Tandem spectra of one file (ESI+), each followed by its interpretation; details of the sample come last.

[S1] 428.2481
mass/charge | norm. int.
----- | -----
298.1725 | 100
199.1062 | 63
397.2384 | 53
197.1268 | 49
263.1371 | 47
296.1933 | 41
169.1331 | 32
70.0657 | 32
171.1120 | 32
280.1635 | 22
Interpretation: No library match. Formula: undetermined. By mass alone: 70.0657 C4H8N+. Often a marker: 70.0657 (proline immonium); isomers are possible. Retention time: 4.5 min.

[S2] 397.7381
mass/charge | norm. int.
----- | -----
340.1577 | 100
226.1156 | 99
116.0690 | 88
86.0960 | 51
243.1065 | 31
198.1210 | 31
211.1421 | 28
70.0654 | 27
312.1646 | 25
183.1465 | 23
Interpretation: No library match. Formula: undetermined. By mass alone: 86.0960 C5H12N+, 70.0654 C4H8N+. Often a marker: 86.0960 (leucine or isoleucine immonium), 70.0654 (proline immonium); isomers are possible. Retention time: 4.2 min.

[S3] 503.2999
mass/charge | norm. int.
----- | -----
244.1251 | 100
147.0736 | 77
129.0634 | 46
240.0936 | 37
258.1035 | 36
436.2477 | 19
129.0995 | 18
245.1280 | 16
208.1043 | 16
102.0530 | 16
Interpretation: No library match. Formula: undetermined. Retention time: 3.6 min.

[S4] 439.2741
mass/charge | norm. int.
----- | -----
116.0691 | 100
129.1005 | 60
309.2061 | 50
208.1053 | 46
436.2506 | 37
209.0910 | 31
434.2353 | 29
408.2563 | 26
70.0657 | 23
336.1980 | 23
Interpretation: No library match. Formula: undetermined. By mass alone: 70.0657 C4H8N+. Often a marker: 70.0657 (proline immonium); isomers are possible. Retention time: 3.8 min.

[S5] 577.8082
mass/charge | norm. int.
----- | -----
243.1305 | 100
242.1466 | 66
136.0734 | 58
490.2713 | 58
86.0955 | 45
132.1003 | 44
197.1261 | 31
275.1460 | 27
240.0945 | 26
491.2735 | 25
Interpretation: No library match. Formula: undetermined. By mass alone: 86.0955 C5H12N+. Often a marker: 86.0955 (leucine or isoleucine immonium); isomers are possible. Retention time: 4.2 min.

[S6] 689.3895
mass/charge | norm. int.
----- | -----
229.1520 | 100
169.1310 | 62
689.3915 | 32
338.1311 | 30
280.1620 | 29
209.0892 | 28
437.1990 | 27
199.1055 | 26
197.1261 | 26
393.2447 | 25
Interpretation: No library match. Formula: undetermined. Retention time: 4.5 min.

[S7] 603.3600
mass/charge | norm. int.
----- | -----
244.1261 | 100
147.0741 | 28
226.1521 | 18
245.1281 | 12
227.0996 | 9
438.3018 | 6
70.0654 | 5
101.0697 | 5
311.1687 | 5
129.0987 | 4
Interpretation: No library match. Formula: undetermined. By mass alone: 101.0697 C4H9N2O+, 70.0654 C4H8N+. Retention time: 3.8 min.

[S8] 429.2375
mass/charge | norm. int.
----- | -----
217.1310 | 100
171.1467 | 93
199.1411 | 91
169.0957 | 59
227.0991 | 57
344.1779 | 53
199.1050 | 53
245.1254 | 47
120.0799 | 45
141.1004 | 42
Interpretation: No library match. Formula: undetermined. By mass alone: 120.0799 C8H10N+. Often a marker: 120.0799 (phenylalanine immonium); isomers are possible. Retention time: 4.3 min.

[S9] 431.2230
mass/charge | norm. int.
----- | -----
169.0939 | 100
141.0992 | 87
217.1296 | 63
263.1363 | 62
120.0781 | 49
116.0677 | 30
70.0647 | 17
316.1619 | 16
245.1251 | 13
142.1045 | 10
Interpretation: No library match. Formula: undetermined. By mass alone: 70.0647 C4H8N+. Often a marker: 70.0647 (proline immonium); isomers are possible. Retention time: 3.5 min.

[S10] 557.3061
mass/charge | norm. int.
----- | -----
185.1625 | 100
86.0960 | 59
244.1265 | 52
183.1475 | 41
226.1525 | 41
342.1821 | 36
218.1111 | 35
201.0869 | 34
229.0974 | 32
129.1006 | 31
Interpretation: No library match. Formula: undetermined. By mass alone: 86.0960 C5H12N+. Often a marker: 86.0960 (leucine or isoleucine immonium); isomers are possible. Retention time: 3.4 min.

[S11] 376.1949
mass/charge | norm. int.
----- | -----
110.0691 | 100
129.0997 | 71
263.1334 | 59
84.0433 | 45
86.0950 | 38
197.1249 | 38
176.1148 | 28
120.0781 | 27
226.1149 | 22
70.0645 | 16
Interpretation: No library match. Formula: undetermined. By mass alone: 84.0433 C4H6NO+, 70.0645 C4H8N+. Often a marker: 84.0433 (glutamate or glutamine fragment), 70.0645 (proline immonium); isomers are possible. Retention time: 3.6 min.

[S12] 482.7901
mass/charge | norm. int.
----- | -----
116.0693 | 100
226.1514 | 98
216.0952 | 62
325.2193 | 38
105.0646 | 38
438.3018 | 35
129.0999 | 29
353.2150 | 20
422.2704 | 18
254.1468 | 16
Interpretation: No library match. Formula: undetermined. Retention time: 3.8 min.

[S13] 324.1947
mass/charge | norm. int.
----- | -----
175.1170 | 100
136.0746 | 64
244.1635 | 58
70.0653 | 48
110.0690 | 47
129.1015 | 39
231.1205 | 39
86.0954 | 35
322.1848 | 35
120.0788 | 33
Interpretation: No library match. Formula: undetermined. By mass alone: 86.0954 C5H12N+, 70.0653 C4H8N+. Often a marker: 86.0954 (leucine or isoleucine immonium), 70.0653 (proline immonium); isomers are possible. Retention time: 3.3 min.

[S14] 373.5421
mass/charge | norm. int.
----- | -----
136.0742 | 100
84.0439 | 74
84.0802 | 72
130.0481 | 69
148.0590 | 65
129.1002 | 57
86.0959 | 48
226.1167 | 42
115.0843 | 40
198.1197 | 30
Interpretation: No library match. Formula: undetermined. By mass alone: 86.0959 C5H12N+, 84.0802 C5H10N+, 84.0439 C4H6NO+. Often a marker: 86.0959 (leucine or isoleucine immonium), 84.0802 (lysine or pipecolate immonium), 84.0439 (glutamate or glutamine fragment); isomers are possible. Retention time: 3.3 min.

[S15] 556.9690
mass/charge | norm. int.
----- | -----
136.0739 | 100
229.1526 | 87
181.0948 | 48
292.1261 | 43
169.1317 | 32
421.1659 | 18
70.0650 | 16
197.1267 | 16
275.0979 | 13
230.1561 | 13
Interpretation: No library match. Formula: undetermined. By mass alone: 70.0650 C4H8N+. Often a marker: 70.0650 (proline immonium); isomers are possible. Retention time: 4.6 min.

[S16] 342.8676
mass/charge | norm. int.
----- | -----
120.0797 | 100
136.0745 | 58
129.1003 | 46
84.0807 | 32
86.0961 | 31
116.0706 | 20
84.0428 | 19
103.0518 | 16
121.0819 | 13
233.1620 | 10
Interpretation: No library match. Formula: undetermined. By mass alone: 120.0797 C8H10N+, 116.0706 C5H10NO2+, 86.0961 C5H12N+, 84.0807 C5H10N+. Often a marker: 120.0797 (phenylalanine immonium), 86.0961 (leucine or isoleucine immonium), 84.0807 (lysine or pipecolate immonium); isomers are possible. Retention time: 3.3 min.

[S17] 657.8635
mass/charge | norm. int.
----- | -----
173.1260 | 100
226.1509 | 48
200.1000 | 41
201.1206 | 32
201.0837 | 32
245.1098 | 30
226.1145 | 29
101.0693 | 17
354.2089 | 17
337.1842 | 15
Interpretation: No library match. Formula: undetermined. Retention time: 3.8 min.

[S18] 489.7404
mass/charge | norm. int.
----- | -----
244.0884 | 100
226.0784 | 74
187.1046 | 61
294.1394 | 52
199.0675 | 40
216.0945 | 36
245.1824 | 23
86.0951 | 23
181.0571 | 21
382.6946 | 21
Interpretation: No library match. Formula: undetermined. Retention time: 3.6 min.

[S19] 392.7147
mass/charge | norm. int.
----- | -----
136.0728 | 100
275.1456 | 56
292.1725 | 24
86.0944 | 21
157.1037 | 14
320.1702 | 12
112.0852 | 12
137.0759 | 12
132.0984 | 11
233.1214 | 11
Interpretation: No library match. Formula: undetermined. Retention time: 3.8 min.

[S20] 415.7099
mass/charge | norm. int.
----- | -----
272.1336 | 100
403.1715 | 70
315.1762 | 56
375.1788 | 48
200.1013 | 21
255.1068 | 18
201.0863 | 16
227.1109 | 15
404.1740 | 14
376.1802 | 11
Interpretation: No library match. Formula: undetermined. Retention time: 3.2 min.

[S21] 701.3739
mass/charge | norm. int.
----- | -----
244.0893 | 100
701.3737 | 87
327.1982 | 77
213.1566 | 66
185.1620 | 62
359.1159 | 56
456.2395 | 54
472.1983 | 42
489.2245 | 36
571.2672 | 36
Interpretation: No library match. Formula: undetermined. Retention time: 3.5 min.

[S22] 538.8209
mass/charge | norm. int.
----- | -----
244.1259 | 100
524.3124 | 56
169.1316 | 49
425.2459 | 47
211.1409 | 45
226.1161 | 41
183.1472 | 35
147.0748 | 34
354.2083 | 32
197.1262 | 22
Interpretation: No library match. Formula: undetermined. Retention time: 3.4 min.

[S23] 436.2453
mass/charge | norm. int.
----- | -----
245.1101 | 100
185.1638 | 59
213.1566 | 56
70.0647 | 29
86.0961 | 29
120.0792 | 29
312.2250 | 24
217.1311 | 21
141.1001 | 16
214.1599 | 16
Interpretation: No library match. Formula: undetermined. By mass alone: 86.0961 C5H12N+, 70.0647 C4H8N+. Often a marker: 86.0961 (leucine or isoleucine immonium), 70.0647 (proline immonium); isomers are possible. Retention time: 4.3 min.

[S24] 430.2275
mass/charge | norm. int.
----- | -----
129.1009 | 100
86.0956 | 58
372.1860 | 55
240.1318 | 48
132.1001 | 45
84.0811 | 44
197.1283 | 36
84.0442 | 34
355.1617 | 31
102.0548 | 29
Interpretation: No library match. Formula: undetermined. By mass alone: 102.0548 C4H8NO2+, 86.0956 C5H12N+, 84.0811 C5H10N+, 84.0442 C4H6NO+. Often a marker: 86.0956 (leucine or isoleucine immonium), 84.0811 (lysine or pipecolate immonium), 84.0442 (glutamate or glutamine fragment); isomers are possible. Retention time: 3.2 min.

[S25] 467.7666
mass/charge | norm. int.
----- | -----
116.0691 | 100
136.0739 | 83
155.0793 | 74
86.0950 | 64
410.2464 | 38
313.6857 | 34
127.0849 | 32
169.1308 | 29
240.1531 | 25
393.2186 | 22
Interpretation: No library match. Formula: undetermined. Retention time: 4.0 min.

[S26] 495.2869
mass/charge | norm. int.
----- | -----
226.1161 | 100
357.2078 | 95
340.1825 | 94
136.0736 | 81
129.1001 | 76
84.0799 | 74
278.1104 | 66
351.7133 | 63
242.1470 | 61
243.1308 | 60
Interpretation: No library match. Formula: undetermined. By mass alone: 84.0799 C5H10N+. Often a marker: 84.0799 (lysine or pipecolate immonium); isomers are possible. Retention time: 3.4 min.

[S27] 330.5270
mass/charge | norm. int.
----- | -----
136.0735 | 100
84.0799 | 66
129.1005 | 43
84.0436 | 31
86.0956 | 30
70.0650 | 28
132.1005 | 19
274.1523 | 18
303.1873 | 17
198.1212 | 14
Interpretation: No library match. Formula: undetermined. By mass alone: 86.0956 C5H12N+, 84.0799 C5H10N+, 84.0436 C4H6NO+, 70.0650 C4H8N+. Often a marker: 86.0956 (leucine or isoleucine immonium), 84.0799 (lysine or pipecolate immonium), 84.0436 (glutamate or glutamine fragment); isomers are possible. Retention time: 3.4 min.

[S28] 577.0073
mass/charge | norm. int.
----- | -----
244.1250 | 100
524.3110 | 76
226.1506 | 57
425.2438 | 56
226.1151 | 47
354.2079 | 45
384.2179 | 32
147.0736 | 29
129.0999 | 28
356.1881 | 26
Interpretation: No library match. Formula: undetermined. Retention time: 3.7 min.

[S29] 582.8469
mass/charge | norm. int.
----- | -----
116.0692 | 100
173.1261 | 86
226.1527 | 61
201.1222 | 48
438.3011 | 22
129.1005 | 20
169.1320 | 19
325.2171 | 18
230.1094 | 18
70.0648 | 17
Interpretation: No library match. Formula: undetermined. By mass alone: 70.0648 C4H8N+. Often a marker: 70.0648 (proline immonium); isomers are possible. Retention time: 4.0 min.

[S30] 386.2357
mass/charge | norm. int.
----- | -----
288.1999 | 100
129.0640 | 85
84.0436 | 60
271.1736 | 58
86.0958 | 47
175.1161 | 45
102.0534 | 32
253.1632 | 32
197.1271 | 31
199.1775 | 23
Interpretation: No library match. Formula: undetermined. By mass alone: 86.0958 C5H12N+, 84.0436 C4H6NO+. Often a marker: 86.0958 (leucine or isoleucine immonium), 84.0436 (glutamate or glutamine fragment); isomers are possible. Retention time: 3.9 min.

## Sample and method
Source given for the study: food metagenome
MS platform: maXis
Study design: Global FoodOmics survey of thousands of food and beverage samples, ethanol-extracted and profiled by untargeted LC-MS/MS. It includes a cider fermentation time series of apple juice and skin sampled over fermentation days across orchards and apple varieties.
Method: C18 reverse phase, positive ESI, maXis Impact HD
Extract: ethanol-water
Material: food
Study: GFOP - Food - Plate1-26;28
Tags: Food, Global FoodOmics, GFOP, Beverage
